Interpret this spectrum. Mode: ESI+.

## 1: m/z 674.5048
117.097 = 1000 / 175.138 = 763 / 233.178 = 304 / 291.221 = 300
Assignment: Tentative composition C33H72NO12+. A better scan would help confirm this. Some main peaks are unassigned, so the spectrum may be mixed. It comes off at 309 s.

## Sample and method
Organism: Staphylococcus aureus
MS platform: maXis
Preparation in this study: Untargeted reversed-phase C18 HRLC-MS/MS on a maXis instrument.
Medium: CA-MHB
Method: RP-C18 untargeted HRLC-MS/MS, maXis
Project: UCSD U01 iARM Set01 COM01 CA-MHB Metabolomics Untargeted RP-C18
